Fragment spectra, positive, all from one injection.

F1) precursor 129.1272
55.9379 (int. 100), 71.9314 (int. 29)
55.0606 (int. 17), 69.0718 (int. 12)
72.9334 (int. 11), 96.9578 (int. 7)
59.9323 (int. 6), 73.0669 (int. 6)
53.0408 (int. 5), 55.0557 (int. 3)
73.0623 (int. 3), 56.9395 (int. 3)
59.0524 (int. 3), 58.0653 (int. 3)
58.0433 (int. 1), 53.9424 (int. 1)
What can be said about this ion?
Likely formula C8H16O ([M+H]+, ion C8H17O+). Much of the strong signal is not assigned to this ion. RT 25.8 min.

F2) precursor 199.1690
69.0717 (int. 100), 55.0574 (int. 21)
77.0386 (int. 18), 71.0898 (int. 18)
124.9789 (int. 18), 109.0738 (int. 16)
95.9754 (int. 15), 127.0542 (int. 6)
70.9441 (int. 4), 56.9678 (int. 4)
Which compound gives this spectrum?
Composition C12H23O2+; not identified further. Much of the strong signal is not assigned to this ion. RT 25.8 min.

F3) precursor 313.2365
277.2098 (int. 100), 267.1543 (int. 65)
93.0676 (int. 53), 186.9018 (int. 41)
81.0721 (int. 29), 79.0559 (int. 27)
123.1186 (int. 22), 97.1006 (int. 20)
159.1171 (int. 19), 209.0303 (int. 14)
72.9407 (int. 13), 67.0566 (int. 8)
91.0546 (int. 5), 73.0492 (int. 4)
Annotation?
Likely formula C18H32O4 ([M+H]+, ion C18H33O4+). Much of the strong signal is not assigned to this ion. RT 25.9 min.

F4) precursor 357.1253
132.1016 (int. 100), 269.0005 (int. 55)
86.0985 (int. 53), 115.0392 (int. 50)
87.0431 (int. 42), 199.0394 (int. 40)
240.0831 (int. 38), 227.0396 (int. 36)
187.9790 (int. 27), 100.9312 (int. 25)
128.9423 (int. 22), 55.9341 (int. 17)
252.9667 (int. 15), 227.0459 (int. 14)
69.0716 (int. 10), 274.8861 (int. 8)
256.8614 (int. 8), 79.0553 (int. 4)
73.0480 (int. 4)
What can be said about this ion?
Small ions: 115.0392 C5H7O3+, 87.0431 C4H7O2+. RT 25.9 min.

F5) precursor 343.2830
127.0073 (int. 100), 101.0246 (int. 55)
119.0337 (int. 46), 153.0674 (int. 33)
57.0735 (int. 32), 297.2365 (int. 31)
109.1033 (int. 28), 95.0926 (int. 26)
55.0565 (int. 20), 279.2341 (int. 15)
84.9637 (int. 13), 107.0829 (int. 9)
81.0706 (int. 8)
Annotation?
Likely formula C20H38O4 ([M+H]+, ion C20H39O4+). RT 25.9 min.

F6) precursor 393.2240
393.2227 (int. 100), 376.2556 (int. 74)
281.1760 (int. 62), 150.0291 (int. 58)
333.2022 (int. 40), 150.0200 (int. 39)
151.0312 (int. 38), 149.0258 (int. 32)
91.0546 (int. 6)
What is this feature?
Tentative composition C20H34NaO6+. This spectrum alone may not be enough to confirm it. RT 25.9 min.

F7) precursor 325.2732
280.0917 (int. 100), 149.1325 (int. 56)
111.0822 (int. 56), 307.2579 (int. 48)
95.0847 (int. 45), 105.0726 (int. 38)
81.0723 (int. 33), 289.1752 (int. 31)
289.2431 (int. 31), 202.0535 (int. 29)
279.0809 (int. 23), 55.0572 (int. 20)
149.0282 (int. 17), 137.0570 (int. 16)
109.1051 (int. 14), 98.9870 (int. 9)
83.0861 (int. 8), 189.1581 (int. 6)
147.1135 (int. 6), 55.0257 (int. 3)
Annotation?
Tentative composition C20H37O3+. Much of the strong signal is not assigned to this ion. RT 25.9 min.

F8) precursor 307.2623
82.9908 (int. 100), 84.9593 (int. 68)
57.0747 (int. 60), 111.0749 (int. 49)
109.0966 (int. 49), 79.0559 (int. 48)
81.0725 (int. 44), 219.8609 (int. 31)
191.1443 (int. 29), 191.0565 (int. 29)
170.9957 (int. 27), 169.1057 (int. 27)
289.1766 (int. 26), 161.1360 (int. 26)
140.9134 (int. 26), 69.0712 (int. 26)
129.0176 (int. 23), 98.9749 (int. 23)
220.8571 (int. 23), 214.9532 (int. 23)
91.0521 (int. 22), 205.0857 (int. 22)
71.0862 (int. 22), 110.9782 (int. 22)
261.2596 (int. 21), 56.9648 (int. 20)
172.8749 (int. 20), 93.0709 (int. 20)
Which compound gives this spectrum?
Tentative composition C20H35O2+. Much of the strong signal is not assigned to this ion. RT 25.9 min.

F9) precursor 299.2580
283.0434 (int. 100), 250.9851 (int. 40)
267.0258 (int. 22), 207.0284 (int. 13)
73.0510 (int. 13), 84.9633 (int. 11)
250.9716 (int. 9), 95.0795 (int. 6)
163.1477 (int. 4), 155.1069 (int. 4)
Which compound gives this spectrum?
Tentative composition C18H35O3+. This scan alone may not settle the call. Much of the strong signal is not assigned to this ion. RT 26.0 min.

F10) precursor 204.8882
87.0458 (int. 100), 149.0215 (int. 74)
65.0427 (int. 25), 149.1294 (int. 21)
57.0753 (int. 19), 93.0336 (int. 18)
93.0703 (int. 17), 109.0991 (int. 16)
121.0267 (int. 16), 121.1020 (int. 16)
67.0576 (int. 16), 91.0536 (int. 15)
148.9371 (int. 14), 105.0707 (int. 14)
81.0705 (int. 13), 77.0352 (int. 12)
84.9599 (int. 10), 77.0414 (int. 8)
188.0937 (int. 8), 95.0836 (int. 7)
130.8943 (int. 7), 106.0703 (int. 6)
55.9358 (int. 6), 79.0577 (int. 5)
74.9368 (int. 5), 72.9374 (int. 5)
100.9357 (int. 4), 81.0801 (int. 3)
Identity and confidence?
No annotation. RT 26.0 min.

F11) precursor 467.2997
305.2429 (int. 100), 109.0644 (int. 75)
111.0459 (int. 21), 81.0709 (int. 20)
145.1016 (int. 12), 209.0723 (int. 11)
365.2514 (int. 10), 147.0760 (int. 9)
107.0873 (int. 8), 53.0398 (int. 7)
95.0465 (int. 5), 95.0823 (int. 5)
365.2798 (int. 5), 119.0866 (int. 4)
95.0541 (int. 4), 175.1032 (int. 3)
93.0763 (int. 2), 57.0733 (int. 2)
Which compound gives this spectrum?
Small ions: 147.0760 C5H11N2O3+, 145.1016 C11H13+, 81.0709 C6H9+, 53.0398 C4H5+. RT 26.0 min.

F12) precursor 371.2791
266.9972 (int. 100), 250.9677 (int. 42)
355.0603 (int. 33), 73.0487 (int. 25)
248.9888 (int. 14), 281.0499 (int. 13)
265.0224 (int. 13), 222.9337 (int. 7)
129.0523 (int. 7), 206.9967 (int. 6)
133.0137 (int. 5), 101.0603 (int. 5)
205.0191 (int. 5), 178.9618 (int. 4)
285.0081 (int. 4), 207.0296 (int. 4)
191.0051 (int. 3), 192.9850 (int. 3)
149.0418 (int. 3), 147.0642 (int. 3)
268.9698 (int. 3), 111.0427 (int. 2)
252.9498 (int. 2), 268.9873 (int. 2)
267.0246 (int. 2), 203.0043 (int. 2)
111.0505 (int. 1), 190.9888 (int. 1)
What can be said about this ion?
Likely siloxane background ion. (p = 0.95). RT 26.0 min.

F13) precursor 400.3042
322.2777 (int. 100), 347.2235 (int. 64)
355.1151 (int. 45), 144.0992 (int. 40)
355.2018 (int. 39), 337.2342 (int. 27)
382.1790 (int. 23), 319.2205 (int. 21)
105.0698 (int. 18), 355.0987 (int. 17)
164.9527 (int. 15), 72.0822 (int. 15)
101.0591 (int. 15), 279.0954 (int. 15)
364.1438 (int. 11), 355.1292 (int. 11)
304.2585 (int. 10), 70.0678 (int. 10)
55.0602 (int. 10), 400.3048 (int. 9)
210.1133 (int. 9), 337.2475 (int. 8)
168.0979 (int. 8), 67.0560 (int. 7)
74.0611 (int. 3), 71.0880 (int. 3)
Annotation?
Tentative composition C22H42NO5+. Much of the strong signal is not assigned to this ion. RT 26.1 min.

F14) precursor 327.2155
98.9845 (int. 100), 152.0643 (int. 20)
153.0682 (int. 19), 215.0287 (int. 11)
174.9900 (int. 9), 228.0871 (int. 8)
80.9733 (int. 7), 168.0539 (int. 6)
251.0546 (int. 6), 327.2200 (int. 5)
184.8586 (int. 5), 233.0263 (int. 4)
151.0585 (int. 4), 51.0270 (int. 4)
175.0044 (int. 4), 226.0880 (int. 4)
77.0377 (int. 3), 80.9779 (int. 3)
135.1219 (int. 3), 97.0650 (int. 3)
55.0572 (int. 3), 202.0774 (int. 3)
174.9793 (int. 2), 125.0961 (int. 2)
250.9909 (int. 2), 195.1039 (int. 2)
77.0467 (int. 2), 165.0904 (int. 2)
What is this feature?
Tentative composition C18H31O5+. This spectrum alone may not be enough to confirm it. Much of the strong signal is not assigned to this ion. RT 26.1 min.

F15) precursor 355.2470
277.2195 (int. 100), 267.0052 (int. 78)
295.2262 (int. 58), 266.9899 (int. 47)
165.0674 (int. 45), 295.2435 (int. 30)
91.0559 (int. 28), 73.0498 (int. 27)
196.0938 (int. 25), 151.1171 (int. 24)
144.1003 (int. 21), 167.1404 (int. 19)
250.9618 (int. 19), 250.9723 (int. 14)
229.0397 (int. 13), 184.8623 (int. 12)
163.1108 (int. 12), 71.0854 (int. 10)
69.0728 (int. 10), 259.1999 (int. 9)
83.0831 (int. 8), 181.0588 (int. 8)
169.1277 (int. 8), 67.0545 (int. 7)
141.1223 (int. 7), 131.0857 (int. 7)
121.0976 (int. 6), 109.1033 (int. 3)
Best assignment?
Composition C20H35O5+; not identified further. Much of the strong signal is not assigned to this ion. RT 26.1 min.

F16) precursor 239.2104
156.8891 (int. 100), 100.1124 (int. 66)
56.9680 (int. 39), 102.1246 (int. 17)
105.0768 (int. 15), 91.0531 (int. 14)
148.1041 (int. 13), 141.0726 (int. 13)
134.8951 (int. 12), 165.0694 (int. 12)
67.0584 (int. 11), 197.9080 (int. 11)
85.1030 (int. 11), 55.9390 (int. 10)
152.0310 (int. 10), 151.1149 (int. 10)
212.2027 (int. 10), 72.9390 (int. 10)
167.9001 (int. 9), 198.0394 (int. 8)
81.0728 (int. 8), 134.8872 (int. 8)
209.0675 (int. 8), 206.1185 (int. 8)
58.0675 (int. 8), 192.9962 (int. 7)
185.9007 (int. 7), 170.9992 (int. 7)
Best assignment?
Small ions: 100.1124 C6H14N+. RT 26.1 min.

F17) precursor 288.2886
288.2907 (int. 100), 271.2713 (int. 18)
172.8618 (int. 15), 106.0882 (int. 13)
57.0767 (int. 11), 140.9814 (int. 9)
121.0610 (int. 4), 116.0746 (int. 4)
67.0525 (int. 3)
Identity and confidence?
Tentative composition C17H38NO2+. RT 26.1 min.

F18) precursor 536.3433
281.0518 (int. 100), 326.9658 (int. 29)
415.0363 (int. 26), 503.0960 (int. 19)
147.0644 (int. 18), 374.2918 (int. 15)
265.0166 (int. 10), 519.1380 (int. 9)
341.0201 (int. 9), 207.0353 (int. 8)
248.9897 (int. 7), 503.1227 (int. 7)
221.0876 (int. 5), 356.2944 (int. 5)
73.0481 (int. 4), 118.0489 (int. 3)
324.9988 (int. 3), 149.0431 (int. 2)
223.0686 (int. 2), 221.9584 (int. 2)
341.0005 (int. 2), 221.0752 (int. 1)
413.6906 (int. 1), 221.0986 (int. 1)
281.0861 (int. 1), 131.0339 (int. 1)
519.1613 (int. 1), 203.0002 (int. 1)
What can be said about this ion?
Likely siloxane background ion. (p = 0.95). RT 26.1 min.

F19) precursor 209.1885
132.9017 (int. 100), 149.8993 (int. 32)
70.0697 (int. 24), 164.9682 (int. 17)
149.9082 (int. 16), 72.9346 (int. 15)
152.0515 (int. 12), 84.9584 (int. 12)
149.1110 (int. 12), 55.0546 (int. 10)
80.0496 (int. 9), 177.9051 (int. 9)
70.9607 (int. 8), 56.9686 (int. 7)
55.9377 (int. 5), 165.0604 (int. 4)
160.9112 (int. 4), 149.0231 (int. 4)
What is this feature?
Small ions: 55.0546 C4H7+. RT 26.2 min.

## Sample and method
Source given for the study: vinegar
MS platform: Agilent 5977B,  TripleTOF5600
Material: commercial vinegar
Dataset: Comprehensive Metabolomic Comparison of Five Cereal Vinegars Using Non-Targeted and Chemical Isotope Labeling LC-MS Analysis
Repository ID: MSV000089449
